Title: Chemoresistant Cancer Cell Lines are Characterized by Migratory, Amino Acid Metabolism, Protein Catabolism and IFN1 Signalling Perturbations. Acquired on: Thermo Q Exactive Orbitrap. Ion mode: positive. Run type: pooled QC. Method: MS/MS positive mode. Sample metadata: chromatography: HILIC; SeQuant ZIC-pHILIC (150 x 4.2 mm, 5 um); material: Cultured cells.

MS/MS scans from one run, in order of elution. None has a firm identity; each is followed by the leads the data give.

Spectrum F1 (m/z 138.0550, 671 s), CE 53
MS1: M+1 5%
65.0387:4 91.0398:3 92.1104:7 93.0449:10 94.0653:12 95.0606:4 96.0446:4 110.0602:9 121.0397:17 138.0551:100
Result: Composition C7H8NO2+; not identified further.

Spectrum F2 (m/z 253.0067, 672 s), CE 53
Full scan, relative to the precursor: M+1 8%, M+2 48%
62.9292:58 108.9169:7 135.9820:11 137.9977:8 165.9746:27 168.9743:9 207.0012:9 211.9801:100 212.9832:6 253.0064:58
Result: Likely inorganic or metal-containing ion.

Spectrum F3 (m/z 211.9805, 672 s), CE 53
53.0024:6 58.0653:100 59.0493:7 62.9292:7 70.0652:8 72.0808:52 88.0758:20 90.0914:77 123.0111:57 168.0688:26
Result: Formula: undetermined. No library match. The spectrum may be mixed.

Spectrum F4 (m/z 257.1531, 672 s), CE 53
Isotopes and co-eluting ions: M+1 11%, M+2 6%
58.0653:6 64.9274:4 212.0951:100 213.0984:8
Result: Neutral losses: C2H7N to 212.0951. Small ions: 58.0653 C3H8N+. Formula: undetermined. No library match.

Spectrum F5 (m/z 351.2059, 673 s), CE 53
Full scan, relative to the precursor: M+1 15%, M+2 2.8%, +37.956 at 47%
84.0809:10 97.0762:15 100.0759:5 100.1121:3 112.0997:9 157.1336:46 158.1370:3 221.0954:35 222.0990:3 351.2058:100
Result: Ranked ion formulas (unconfirmed): C14H31N4O4S+ (85% of fragment height). The first would be C14H30N4O4S as [M+H]+. Under C14H31N4O4S+: assigned ions: 221.0954 C8H17N2O3S+, 157.1336 C8H17N2O+, 100.1121 C6H14N+, 100.0759 C5H10NO+, 97.0762 C5H9N2+, 84.0809 C5H10N+. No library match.

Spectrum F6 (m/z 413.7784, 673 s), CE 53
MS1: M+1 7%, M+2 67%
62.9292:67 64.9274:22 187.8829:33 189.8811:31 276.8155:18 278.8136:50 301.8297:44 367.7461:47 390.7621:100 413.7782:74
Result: Likely inorganic or metal-containing ion.

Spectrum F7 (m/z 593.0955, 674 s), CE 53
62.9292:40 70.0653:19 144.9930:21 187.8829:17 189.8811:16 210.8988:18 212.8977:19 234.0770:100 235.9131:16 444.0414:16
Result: Small ions: 70.0653 C4H8N+. Often a marker: 70.0653 (proline immonium); isomers are possible. Formula: undetermined. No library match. The spectrum may be mixed.

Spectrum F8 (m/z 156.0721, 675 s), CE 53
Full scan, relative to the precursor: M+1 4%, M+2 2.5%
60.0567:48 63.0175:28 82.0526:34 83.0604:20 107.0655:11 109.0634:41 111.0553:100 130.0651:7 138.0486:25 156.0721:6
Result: Small ions: 83.0604 C4H7N2+. Formula: undetermined. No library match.
